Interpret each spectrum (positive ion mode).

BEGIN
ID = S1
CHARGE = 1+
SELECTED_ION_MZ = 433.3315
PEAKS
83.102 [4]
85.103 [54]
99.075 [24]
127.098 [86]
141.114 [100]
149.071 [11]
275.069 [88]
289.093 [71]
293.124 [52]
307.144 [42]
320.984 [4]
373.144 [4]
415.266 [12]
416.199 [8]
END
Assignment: Tentative composition C27H45O4+. This scan alone may not settle the call. Some main peaks are unassigned, so the spectrum may be mixed. Retention 14.0 min.

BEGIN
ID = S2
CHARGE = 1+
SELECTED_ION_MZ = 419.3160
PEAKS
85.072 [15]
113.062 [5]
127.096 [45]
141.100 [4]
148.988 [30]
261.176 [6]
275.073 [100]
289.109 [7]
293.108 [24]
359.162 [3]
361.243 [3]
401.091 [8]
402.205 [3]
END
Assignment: Tentative composition C26H43O4+. This scan alone may not settle the call. Some main peaks are unassigned, so the spectrum may be mixed. Retention 14.0 min.

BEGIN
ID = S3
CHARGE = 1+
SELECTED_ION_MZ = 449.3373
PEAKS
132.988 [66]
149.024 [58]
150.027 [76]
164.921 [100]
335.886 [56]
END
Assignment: Tentative composition C26H45N2O4+. This scan alone may not settle the call. Retention 14.0 min.

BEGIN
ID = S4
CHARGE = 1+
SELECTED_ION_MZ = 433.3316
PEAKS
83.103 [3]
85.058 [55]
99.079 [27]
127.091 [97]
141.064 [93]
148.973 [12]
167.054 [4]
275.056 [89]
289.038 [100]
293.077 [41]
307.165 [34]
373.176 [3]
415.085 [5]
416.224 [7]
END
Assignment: Tentative composition C27H45O4+. This scan alone may not settle the call. Some main peaks are unassigned, so the spectrum may be mixed. Retention 14.1 min.

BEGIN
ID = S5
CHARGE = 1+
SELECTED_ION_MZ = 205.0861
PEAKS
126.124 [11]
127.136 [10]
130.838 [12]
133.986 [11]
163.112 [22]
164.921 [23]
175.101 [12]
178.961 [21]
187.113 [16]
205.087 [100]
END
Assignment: Tentative composition C12H13O3+. This scan alone may not settle the call. Retention 14.1 min.

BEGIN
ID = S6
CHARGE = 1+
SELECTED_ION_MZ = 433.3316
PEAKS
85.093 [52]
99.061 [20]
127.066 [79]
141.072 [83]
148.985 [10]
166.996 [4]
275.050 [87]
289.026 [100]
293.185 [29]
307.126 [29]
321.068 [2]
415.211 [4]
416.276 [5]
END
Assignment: Tentative composition C27H45O4+. This scan alone may not settle the call. Some main peaks are unassigned, so the spectrum may be mixed. Retention 14.3 min.

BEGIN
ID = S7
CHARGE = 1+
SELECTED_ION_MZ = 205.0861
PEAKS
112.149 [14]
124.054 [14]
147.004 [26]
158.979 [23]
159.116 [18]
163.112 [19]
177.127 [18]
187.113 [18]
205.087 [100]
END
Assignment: Tentative composition C12H13O3+. This scan alone may not settle the call. Retention 14.3 min.

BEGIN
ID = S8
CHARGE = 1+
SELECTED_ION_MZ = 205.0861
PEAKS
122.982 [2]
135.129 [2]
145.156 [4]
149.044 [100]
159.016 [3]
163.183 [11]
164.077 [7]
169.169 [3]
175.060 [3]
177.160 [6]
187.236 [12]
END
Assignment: Ion formula C12H13O3+; adduct and structure open. This scan alone may not settle the call. Some main peaks are unassigned, so the spectrum may be mixed. Retention 14.3 min.

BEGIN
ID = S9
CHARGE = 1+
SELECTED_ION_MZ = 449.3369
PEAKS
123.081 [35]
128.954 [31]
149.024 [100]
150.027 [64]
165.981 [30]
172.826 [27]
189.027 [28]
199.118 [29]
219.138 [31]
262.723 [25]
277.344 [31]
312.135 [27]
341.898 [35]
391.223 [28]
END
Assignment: Tentative composition C26H45N2O4+. This scan alone may not settle the call. Retention 14.3 min.

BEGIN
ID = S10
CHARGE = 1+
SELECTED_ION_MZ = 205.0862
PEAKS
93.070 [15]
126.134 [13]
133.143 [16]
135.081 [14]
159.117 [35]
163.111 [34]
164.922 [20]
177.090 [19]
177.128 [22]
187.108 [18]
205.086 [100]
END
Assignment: Tentative composition C12H13O3+. This scan alone may not settle the call. Retention 14.4 min.

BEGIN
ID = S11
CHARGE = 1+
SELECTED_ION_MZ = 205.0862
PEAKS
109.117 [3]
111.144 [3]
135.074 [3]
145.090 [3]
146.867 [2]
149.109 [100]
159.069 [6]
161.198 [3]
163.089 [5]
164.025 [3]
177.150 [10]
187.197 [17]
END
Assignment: Ion formula C12H13O3+; adduct and structure open. This scan alone may not settle the call. Some main peaks are unassigned, so the spectrum may be mixed. Retention 14.4 min.

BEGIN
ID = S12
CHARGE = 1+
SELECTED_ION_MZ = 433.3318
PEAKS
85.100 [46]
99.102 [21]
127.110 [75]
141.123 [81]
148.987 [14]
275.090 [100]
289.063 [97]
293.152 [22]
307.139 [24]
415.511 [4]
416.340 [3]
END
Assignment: Tentative composition C27H45O4+. This scan alone may not settle the call. Some main peaks are unassigned, so the spectrum may be mixed. Retention 14.5 min.

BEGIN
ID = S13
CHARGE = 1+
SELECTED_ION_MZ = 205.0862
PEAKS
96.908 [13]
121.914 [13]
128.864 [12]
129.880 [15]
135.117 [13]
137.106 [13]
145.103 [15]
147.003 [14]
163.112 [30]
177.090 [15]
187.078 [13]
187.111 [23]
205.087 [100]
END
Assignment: Tentative composition C12H13O3+. This scan alone may not settle the call. Retention 14.6 min.

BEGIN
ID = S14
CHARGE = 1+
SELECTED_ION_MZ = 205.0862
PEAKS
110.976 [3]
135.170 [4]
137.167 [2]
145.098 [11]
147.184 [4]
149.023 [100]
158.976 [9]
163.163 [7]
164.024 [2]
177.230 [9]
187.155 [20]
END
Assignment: Tentative composition C12H13O3+. Retention 14.6 min.
Peaks:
- 149.023 C8H5O3+ (loss of C4H8)

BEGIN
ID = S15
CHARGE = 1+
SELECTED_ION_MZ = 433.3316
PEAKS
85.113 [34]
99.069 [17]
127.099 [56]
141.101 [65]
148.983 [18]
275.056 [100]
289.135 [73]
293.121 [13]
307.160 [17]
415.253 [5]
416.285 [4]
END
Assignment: Tentative composition C27H45O4+. This scan alone may not settle the call. Some main peaks are unassigned, so the spectrum may be mixed. Retention 14.7 min.

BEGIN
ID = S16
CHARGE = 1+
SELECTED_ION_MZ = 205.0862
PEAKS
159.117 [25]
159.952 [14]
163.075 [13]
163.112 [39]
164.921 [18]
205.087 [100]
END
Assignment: Tentative composition C12H13O3+. This scan alone may not settle the call. Retention 14.7 min.

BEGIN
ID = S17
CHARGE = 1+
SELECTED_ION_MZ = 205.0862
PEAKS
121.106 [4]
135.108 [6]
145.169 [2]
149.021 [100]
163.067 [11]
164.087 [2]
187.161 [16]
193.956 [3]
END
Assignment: Tentative composition C12H13O3+. This scan alone may not settle the call. Some main peaks are unassigned, so the spectrum may be mixed. Retention 14.7 min.

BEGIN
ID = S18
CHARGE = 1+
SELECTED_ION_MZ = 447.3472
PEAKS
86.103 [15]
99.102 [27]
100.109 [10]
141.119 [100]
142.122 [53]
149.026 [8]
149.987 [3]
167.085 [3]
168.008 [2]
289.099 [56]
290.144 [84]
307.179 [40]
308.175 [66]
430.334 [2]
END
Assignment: Ion formula C28H47O4+; adduct and structure open. This scan alone may not settle the call. Some main peaks are unassigned, so the spectrum may be mixed. Retention 14.9 min.

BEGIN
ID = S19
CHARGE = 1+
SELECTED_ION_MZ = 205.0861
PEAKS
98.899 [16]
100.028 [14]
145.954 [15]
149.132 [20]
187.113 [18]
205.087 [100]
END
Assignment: Tentative composition C12H13O3+. This scan alone may not settle the call. Retention 15.0 min.

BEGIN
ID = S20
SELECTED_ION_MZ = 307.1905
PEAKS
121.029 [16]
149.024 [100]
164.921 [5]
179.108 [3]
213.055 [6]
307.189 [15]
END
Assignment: Formula candidates: C18H27O4+, score 0.83. Top candidate: [M+H]+ of C18H26O4. Assuming C18H27O4+: fragment formulas: 149.024 C8H5O3+, 121.029 C7H5O2+. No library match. Retention 15.1 min.

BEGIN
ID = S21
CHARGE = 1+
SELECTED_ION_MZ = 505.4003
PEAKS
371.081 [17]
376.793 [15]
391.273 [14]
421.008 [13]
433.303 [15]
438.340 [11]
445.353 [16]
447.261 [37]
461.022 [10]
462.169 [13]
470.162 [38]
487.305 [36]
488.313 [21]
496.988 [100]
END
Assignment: Tentative composition C30H53N2O4+. This scan alone may not settle the call. Some main peaks are unassigned, so the spectrum may be mixed. Retention 15.1 min.

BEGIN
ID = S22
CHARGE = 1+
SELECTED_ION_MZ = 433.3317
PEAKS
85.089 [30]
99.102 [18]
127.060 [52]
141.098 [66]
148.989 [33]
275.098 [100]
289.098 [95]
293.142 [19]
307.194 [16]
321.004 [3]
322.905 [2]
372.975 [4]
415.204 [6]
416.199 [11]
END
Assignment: Tentative composition C27H45O4+. This scan alone may not settle the call. Some main peaks are unassigned, so the spectrum may be mixed. Retention 15.2 min.

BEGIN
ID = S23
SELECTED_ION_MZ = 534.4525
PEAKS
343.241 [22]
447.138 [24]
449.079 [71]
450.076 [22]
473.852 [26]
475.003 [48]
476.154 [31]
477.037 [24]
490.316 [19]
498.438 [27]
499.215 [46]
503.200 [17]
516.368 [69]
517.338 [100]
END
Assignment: Tentative composition C33H60NO4+. This scan alone may not settle the call. Some main peaks are unassigned, so the spectrum may be mixed. Retention 15.3 min.

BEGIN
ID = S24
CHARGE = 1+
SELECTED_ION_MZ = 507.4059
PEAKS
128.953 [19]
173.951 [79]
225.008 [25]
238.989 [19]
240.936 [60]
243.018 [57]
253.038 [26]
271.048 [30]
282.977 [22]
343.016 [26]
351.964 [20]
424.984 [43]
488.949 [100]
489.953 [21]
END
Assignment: Tentative composition C30H53N2O4+. The selected precursor is its M+2 isotope peak. Retention 15.3 min.

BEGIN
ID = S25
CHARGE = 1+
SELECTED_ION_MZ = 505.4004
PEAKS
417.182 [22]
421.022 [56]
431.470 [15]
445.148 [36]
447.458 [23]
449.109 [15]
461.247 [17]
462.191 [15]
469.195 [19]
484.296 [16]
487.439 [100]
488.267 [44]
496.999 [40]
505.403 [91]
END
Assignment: Tentative composition C30H53N2O4+. This scan alone may not settle the call. Some main peaks are unassigned, so the spectrum may be mixed. Retention 15.4 min.

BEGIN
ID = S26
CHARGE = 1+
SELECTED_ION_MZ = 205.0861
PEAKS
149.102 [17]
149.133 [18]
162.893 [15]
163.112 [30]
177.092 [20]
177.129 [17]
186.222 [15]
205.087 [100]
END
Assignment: Tentative composition C12H13O3+. This scan alone may not settle the call. Retention 15.4 min.

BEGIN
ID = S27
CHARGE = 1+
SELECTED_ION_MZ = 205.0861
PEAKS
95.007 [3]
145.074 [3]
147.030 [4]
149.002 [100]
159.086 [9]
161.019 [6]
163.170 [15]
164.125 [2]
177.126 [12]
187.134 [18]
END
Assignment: Ion formula C12H13O3+; adduct and structure open. This scan alone may not settle the call. Some main peaks are unassigned, so the spectrum may be mixed. Retention 15.4 min.

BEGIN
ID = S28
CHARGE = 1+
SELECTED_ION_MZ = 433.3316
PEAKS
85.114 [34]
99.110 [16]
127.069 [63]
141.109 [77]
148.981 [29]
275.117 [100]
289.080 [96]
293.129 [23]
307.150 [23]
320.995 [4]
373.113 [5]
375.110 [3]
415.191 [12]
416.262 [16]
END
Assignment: Tentative composition C27H45O4+. This scan alone may not settle the call. Some main peaks are unassigned, so the spectrum may be mixed. Retention 15.4 min.

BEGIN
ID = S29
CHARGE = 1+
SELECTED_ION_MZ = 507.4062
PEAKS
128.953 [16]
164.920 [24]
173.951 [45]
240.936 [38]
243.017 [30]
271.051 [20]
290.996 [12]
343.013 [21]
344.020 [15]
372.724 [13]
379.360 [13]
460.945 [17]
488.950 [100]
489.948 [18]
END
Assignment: Tentative composition C30H53N2O4+. The selected precursor is its M+2 isotope peak. Retention 15.5 min.

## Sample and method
MS platform: LTQ Velos ETD
Method: lipidomics LC-MS/MS positive mode
Run type: blank
Title: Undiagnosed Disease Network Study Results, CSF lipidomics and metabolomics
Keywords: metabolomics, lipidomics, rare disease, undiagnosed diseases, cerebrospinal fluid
